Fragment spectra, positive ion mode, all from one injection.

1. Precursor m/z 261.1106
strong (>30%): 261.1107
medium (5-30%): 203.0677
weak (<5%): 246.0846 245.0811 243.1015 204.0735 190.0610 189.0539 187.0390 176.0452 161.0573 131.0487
Ion formula probably C15H17O4+. A better scan would help confirm this. Eluted at 237 s.
Annotated peaks: 261.1107 precursor; 245.0811 C14H13O4+; 243.1015 C15H15O3+; 203.0677 C12H11O3+; 189.0539 C11H9O3+; 187.0390 C11H7O3+; 161.0573 C10H9O2+; 131.0487 C9H7O+

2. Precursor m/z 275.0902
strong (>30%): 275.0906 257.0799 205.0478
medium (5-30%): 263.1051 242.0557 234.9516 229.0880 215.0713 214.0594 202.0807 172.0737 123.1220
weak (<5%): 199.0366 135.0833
C15H15O5+; most likely C15H14O5 as [M+H]+. No structure assigned. Eluted at 239 s.
Annotated peaks: 275.0906 precursor; 257.0799 C15H13O4+; 205.0478 C11H9O4+; 199.0366 C12H7O3+

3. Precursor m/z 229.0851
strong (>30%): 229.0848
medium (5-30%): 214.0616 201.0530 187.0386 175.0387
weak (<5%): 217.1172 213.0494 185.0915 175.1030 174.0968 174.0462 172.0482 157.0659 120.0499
C14H13O3+; most likely C14H12O3 as [M+H]+. No structure assigned. Eluted at 241 s.

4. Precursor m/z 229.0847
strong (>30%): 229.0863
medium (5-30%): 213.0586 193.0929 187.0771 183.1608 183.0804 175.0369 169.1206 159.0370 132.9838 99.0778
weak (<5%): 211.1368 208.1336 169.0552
Composition C14H13O3+; not identified further. Eluted at 243 s.

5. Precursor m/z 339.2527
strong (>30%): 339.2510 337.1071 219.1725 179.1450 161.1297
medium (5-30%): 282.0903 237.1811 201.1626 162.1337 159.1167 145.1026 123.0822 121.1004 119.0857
Composition C20H35O4+; not identified further. A better scan would help confirm this. Much of the strong signal is not assigned to this ion. Eluted at 247 s.

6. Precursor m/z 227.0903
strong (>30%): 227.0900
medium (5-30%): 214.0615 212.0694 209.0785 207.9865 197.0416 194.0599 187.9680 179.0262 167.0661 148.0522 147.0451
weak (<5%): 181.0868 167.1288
Composition C11H15O5+; not identified further. Eluted at 247 s.

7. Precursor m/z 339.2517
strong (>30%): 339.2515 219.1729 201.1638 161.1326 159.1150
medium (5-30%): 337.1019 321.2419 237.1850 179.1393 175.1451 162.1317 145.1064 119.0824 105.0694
Composition C20H35O4+; not identified further. A better scan would help confirm this. Eluted at 248 s.
Annotated peaks: 339.2515 precursor; 321.2419 C20H33O3+; 237.1850 C15H25O2+; 219.1729 C15H23O+; 161.1326 C12H17+; 159.1150 C12H15+; 105.0694 C8H9+

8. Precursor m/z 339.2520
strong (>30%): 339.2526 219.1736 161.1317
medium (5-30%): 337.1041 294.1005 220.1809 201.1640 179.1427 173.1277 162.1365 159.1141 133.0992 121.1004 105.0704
C20H35O4+; most likely C20H34O4 as [M+H]+. No structure assigned. Eluted at 250 s.
Annotated peaks: 339.2526 precursor; 219.1736 C15H23O+; 179.1427 C12H19O+; 161.1317 C12H17+; 133.0992 C10H13+; 121.1004 C9H13+; 105.0704 C8H9+

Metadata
Sample origin: Citrus sinensis
MS platform: maXis 4G
Preparation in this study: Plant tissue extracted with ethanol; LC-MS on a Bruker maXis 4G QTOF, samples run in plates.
Sample: strain: Valencia; genotype: rootstock: Swingle; material: Leaf; hlb disease rating: 5
Project: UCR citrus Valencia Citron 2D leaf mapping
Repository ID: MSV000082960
